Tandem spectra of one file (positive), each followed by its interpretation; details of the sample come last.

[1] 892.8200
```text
1. mz 577.5679 abund 0.137
2. mz 578.5756 abund 0.459
3. mz 579.5714 abund 0.486 C38H75O3+
4. mz 590.5980 abund 0.102
5. mz 591.6019 abund 0.371 C40H79O2+
6. mz 592.5938 abund 0.879
7. mz 593.5743 abund 1.000
8. mz 604.5927 abund 0.224
9. mz 605.5927 abund 0.293 C40H77O3+
10. mz 606.6119 abund 0.115 C40H80NO2+
11. mz 607.6042 abund 0.139 C40H79O3+
12. mz 618.5999 abund 0.323
13. mz 619.6056 abund 0.443 C41H79O3+
14. mz 875.8462 abund 0.443
```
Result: Best ion formula, uncertain: C56H110NO6+. This scan alone may not settle the call. Retention time: 4171 s.

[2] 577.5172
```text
1. mz 123.0517 abund 0.065
2. mz 135.0458 abund 0.088
3. mz 149.0652 abund 0.074
4. mz 151.1565 abund 0.083
5. mz 165.1077 abund 0.067
6. mz 221.1757 abund 0.059 C11H25O4+
7. mz 237.1613 abund 0.079 C18H21+
8. mz 239.1695 abund 0.582
9. mz 247.1949 abund 0.248
10. mz 265.1781 abund 1.000 C16H25O3+
11. mz 265.8114 abund 0.079
12. mz 313.2434 abund 0.215
13. mz 321.2405 abund 0.294 C20H33O3+
14. mz 503.4847 abund 0.169 C34H63O2+ loss of C3H6O2
```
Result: Likely formula C37H70O5 ([M+H-H2O]+, ion C37H69O4+). Likely class: Glycerolipids. This scan alone may not settle the call. Retention time: 4192 s.

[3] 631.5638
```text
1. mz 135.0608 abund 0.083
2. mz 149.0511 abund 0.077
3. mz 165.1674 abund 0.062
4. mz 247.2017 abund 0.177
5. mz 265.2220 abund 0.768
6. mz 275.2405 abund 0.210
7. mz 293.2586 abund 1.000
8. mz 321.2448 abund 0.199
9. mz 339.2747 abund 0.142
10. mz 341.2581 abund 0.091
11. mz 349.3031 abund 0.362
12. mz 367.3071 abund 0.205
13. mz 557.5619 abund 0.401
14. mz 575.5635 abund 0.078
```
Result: The ion is C41H75O4+. This scan alone may not settle the call. Some main peaks are unassigned, so the spectrum may be mixed. Retention time: 4211 s.

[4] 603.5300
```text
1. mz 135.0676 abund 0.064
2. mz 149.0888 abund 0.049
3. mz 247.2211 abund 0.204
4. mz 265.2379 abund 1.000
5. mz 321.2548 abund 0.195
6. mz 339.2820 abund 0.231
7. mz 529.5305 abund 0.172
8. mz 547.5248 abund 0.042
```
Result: Best ion formula, uncertain: C39H71O4+. This scan alone may not settle the call. Some main peaks are unassigned, so the spectrum may be mixed. Retention time: 4208 s.

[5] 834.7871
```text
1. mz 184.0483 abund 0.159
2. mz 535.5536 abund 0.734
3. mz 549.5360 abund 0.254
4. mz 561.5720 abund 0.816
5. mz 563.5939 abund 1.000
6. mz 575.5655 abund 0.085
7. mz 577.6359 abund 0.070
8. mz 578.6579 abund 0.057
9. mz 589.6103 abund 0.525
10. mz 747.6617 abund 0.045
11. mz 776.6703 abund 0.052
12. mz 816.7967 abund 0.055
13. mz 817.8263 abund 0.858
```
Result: Best ion formula, uncertain: C53H104NO5+. This scan alone may not settle the call. Retention time: 4180 s.

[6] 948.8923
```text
1. mz 603.6014 abund 0.588 C41H79O2+
2. mz 617.5996 abund 0.555
3. mz 618.6475 abund 1.000 C42H84NO+
4. mz 619.6244 abund 0.196
5. mz 625.6284 abund 0.311
6. mz 639.6078 abund 0.285
7. mz 649.5853 abund 0.343
8. mz 652.6638 abund 0.241 C42H86NO3+
9. mz 653.6122 abund 0.354 C41H81O5+
10. mz 665.7243 abund 0.340
11. mz 666.7295 abund 0.454
12. mz 667.5657 abund 0.786
13. mz 931.0807 abund 0.170
14. mz 931.9008 abund 0.646
```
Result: Best ion formula, uncertain: C60H118NO6+. Retention time: 4234 s.

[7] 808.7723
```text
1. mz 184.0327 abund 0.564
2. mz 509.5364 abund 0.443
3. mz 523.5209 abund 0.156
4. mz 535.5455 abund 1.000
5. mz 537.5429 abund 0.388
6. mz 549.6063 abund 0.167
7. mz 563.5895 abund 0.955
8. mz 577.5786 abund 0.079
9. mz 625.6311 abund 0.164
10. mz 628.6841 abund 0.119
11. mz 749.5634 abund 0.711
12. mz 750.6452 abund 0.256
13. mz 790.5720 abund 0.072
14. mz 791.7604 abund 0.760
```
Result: Best ion formula, uncertain: C51H102NO5+. Retention time: 4188 s.

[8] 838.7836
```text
1. mz 537.5327 abund 0.213
2. mz 551.5498 abund 0.602
3. mz 565.5579 abund 1.000 C37H73O3+
4. mz 579.5856 abund 0.154
5. mz 653.5875 abund 0.041
```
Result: Likely formula C52H100O6 ([M+NH4]+, ion C52H104NO6+). Likely class: Glycerolipids. This scan alone may not settle the call. Retention time: 4229 s.

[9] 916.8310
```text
1. mz 589.5691 abund 0.117
2. mz 603.5828 abund 0.534
3. mz 617.5911 abund 1.000 C41H77O3+
4. mz 618.2946 abund 0.043
5. mz 631.6218 abund 0.089
6. mz 899.8688 abund 0.326
7. mz 916.8418 abund 0.841 precursor
```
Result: Likely formula C58H106O6 ([M+NH4]+, ion C58H110NO6+). This scan alone may not settle the call. Retention time: 4160 s.

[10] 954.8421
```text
1. mz 315.2321 abund 0.047 C21H31O2+
2. mz 605.5876 abund 0.372 C40H77O3+
3. mz 653.5864 abund 0.315 C44H77O3+
4. mz 655.6034 abund 0.304 C44H79O3+
5. mz 919.8540 abund 0.046
6. mz 937.8532 abund 1.000
```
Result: Best ion formula, uncertain: C61H112NO6+. This scan alone may not settle the call. Retention time: 4180 s.

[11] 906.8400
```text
1. mz 577.5079 abund 0.167
2. mz 578.5283 abund 0.492
3. mz 579.5179 abund 0.521
4. mz 603.5486 abund 0.076 C36H75O6+
5. mz 604.5320 abund 0.293
6. mz 605.5726 abund 0.542
7. mz 606.5574 abund 0.894
8. mz 607.5592 abund 1.000 C39H75O4+
9. mz 631.5733 abund 0.076
10. mz 632.5761 abund 0.331 C37H78NO6+
11. mz 633.5728 abund 0.438
12. mz 889.8286 abund 0.482 C57H109O6+ loss of NH3
```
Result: Best ion formula, uncertain: C57H112NO6+. This scan alone may not settle the call. Retention time: 4202 s.

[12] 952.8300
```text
1. mz 311.1941 abund 0.066
2. mz 607.5984 abund 1.000 C40H79O3+
3. mz 651.5645 abund 0.247 C44H75O3+
4. mz 935.8375 abund 0.291
```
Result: The ion is C61H110NO6+. Likely class: Glycerolipids. This scan alone may not settle the call. Retention time: 4191 s.

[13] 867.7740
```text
1. mz 313.2167 abund 0.167 C21H29O2+
2. mz 369.2578 abund 0.048 C28H33+
3. mz 537.5239 abund 1.000 C35H69O3+
4. mz 538.1840 abund 0.041
5. mz 593.5704 abund 0.050 C42H73O+
6. mz 611.5566 abund 0.522 C38H75O5+
7. mz 625.5519 abund 0.188 C42H73O3+
8. mz 627.5361 abund 0.166 C41H71O4+
9. mz 639.5984 abund 0.045 C40H79O5+
10. mz 849.7924 abund 0.070
```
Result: Best ion formula, uncertain: C57H103O5+. This scan alone may not settle the call. Retention time: 4175 s.

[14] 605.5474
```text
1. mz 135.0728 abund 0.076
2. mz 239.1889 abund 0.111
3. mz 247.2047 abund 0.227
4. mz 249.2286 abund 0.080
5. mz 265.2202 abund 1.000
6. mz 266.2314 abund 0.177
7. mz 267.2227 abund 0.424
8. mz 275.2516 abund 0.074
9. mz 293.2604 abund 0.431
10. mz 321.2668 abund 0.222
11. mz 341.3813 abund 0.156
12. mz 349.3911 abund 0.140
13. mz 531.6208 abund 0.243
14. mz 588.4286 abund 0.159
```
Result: The ion is C39H73O4+. This scan alone may not settle the call. Retention time: 4197 s.

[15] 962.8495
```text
1. mz 617.5886 abund 1.000 C41H77O3+
2. mz 623.5833 abund 0.116
3. mz 626.6127 abund 0.137 C39H80NO4+
4. mz 641.7411 abund 0.097
5. mz 649.5379 abund 0.160
6. mz 651.6109 abund 0.125 C45H79O2+
7. mz 652.6447 abund 0.102 C45H82NO+
8. mz 654.7003 abund 0.138
9. mz 663.7036 abund 0.156 C45H91O2+
10. mz 679.7034 abund 0.335 C49H91+
11. mz 680.6575 abund 0.365 C43H86NO4+
12. mz 906.7904 abund 0.107 C59H104NO5+ loss of C4H8
13. mz 944.9729 abund 0.103
14. mz 945.8891 abund 0.676
```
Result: Best ion formula, uncertain: C63H112NO5+. Another ion of the same compound would help confirm this. Retention time: 4206 s.

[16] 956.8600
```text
1. mz 601.5598 abund 0.181 C40H73O3+
2. mz 603.5734 abund 0.233 C40H75O3+
3. mz 608.6181 abund 0.061 C43H78N+
4. mz 609.5926 abund 0.077 C43H77O+
5. mz 629.5770 abund 0.207 C38H77O6+
6. mz 631.5984 abund 0.134 C42H79O3+
7. mz 654.6115 abund 0.097 C44H80NO2+
8. mz 655.6098 abund 0.128
9. mz 657.6154 abund 0.641 C44H81O3+
10. mz 659.6147 abund 0.133 C40H83O6+
11. mz 683.6352 abund 0.054 C46H83O3+
12. mz 685.6254 abund 0.065 C42H85O6+
13. mz 921.8292 abund 0.099 C61H109O5+ loss of H2O + NH3
14. mz 939.9106 abund 1.000
```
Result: Best ion formula, uncertain: C61H114NO6+. Likely class: Glycerolipids. Retention time: 4212 s.

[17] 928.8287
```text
1. mz 289.2083 abund 0.044
2. mz 577.5468 abund 0.062
3. mz 605.5989 abund 0.428 C44H77+
4. mz 627.5616 abund 0.513 C38H75O6+
5. mz 629.5798 abund 0.506 C42H77O3+
6. mz 631.6077 abund 0.047 C42H79O3+
7. mz 655.6101 abund 0.078
8. mz 893.8395 abund 0.144
9. mz 911.8295 abund 1.000
10. mz 912.5423 abund 0.040
```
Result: The ion is C59H110NO6+. Likely class: Glycerolipids. This scan alone may not settle the call. Retention time: 4167 s.

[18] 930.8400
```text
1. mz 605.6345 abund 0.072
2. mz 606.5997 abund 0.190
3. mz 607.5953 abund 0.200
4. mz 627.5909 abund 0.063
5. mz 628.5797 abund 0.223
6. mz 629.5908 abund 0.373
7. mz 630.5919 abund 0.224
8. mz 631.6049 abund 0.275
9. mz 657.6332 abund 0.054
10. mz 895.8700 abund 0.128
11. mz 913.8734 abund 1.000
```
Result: Best ion formula, uncertain: C59H110NO6+. What was isolated is the M+2 isotope of that ion. Retention time: 4169 s.

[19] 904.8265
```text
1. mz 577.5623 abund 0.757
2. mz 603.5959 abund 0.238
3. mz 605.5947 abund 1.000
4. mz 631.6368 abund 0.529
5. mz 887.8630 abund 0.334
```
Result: Best ion formula, uncertain: C57H110NO6+. Retention time: 4194 s.

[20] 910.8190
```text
1. mz 282.9795 abund 0.094
2. mz 599.5305 abund 0.255
3. mz 600.5496 abund 0.470 C36H74NO5+
4. mz 606.5846 abund 0.093 C39H76NO3+
5. mz 625.5406 abund 0.211
6. mz 626.5439 abund 0.403 C41H72NO3+
7. mz 627.5701 abund 0.478 C42H75O3+
8. mz 628.5690 abund 1.000 C41H74NO3+
9. mz 629.3640 abund 0.066
10. mz 649.5902 abund 0.092 C45H77O2+
11. mz 650.5617 abund 0.464
12. mz 653.5919 abund 0.194
13. mz 654.5850 abund 0.384 C43H76NO3+
14. mz 893.7330 abund 0.076
```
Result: Best ion formula, uncertain: C59H108NO5+. This scan alone may not settle the call. Retention time: 4203 s.

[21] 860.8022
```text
1. mz 184.0313 abund 0.053
2. mz 282.9641 abund 0.052
3. mz 538.5750 abund 0.100
4. mz 539.5485 abund 0.101 C39H71+
5. mz 561.5258 abund 0.695 C37H69O3+
6. mz 563.5832 abund 0.359
7. mz 575.5219 abund 0.205
8. mz 578.6122 abund 0.067
9. mz 587.5793 abund 0.505 C40H75O2+
10. mz 589.5809 abund 0.799
11. mz 601.5402 abund 0.085
12. mz 603.5654 abund 0.115 C40H75O3+
13. mz 842.9860 abund 0.053
14. mz 843.8411 abund 1.000
```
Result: Best ion formula, uncertain: C55H106NO5+. Retention time: 4182 s.

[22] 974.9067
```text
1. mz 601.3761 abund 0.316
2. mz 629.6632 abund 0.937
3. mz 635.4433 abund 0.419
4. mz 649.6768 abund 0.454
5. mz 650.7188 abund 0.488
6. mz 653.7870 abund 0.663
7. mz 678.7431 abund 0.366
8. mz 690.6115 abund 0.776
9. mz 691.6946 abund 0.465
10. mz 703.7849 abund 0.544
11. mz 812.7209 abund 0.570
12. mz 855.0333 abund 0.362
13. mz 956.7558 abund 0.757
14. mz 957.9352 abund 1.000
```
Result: Best ion formula, uncertain: C62H120NO6+. Retention time: 4218 s.

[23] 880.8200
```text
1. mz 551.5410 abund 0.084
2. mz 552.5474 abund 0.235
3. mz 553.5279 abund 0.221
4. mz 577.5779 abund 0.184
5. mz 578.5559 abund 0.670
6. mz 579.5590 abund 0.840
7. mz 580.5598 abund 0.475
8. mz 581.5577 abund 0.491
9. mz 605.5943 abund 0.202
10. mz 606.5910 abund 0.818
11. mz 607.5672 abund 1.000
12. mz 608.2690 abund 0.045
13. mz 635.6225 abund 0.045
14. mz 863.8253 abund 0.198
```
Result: Best ion formula, uncertain: C55H108NO6+. What was isolated is the M+2 isotope of that ion. Retention time: 4217 s.

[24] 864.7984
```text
1. mz 563.5543 abund 0.127
2. mz 565.5735 abund 1.000
3. mz 577.5714 abund 0.870
4. mz 591.5735 abund 0.850 C39H75O3+
5. mz 605.6112 abund 0.097
6. mz 847.8344 abund 0.125
7. mz 864.8087 abund 0.044 precursor
```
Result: Best ion formula, uncertain: C54H106NO6+. Retention time: 4163 s.

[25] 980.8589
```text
1. mz 313.2159 abund 0.059 C21H29O2+
2. mz 625.5282 abund 0.056
3. mz 633.6157 abund 0.374 C42H81O3+
4. mz 651.5787 abund 0.101
5. mz 653.5292 abund 0.156
6. mz 659.6304 abund 0.075 C44H83O3+
7. mz 679.5944 abund 0.236 C46H79O3+
8. mz 681.6027 abund 0.130 C42H81O6+
9. mz 707.6205 abund 0.048 C44H83O6+
10. mz 945.8595 abund 0.041
11. mz 963.8599 abund 1.000
```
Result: Best ion formula, uncertain: C63H114NO6+. This scan alone may not settle the call. Retention time: 4205 s.

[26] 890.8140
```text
1. mz 563.5255 abund 0.071
2. mz 577.5314 abund 0.415
3. mz 591.5582 abund 1.000
4. mz 603.5594 abund 0.290 C36H75O6+
5. mz 605.5828 abund 0.055 C40H77O3+
6. mz 617.5712 abund 0.302 C37H77O6+
7. mz 873.8073 abund 0.195
```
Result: The ion is C56H108NO6+. Likely class: Glycerolipids. This scan alone may not settle the call. Retention time: 4161 s.

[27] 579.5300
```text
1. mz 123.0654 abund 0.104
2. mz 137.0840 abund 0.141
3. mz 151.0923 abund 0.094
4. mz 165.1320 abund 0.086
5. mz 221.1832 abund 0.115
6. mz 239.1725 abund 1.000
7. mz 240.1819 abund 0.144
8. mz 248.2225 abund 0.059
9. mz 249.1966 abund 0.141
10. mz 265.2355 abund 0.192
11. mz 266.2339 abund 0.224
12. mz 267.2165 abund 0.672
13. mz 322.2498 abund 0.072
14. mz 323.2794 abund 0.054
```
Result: The ion is C37H71O4+. This scan alone may not settle the call. Retention time: 4233 s.

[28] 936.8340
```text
1. mz 311.2824 abund 0.053
2. mz 591.6052 abund 1.000 C40H79O2+
3. mz 625.6064 abund 0.096 C40H81O4+
4. mz 626.5986 abund 0.263
5. mz 632.6562 abund 0.054
6. mz 637.5849 abund 0.119 C44H77O2+
7. mz 649.6155 abund 0.051 C42H81O4+
8. mz 651.5664 abund 0.287 C44H75O3+
9. mz 652.6252 abund 0.122 C41H82NO4+
10. mz 653.5975 abund 0.178
11. mz 654.6537 abund 0.362 C45H84NO+
12. mz 676.6129 abund 0.103
13. mz 679.7481 abund 0.066
14. mz 919.8593 abund 0.800
```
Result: Best ion formula, uncertain: C61H110NO5+. This scan alone may not settle the call. Retention time: 4216 s.

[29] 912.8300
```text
1. mz 282.9827 abund 0.334
2. mz 563.5477 abund 0.138 C41H71+
3. mz 566.7153 abund 0.112
4. mz 608.6169 abund 0.106 C43H78N+
5. mz 626.8160 abund 0.100
6. mz 627.6273 abund 0.466 C40H83O4+
7. mz 628.6138 abund 0.583
8. mz 629.5421 abund 0.545 C41H73O4+
9. mz 630.6341 abund 0.483
10. mz 651.6393 abund 0.197 C46H83O+
11. mz 652.6372 abund 0.723 C45H82NO+
12. mz 653.5495 abund 0.133
13. mz 894.8298 abund 0.113 C59H108NO4+ loss of H2O
14. mz 895.9307 abund 1.000
```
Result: Best ion formula, uncertain: C59H110NO5+. This scan alone may not settle the call. Retention time: 4225 s.

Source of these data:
Species: Homo sapiens
Mass spectrometer: LTQ Orbitrap Velos
Preparation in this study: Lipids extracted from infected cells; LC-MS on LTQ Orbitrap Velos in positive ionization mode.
Treatment: mock infection
Method: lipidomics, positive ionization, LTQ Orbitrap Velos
Strain: 2B4
Material: cells
Dose: MOI 5
Time: 60 h post-infection
Study: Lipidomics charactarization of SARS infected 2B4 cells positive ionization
Tags: proteomics
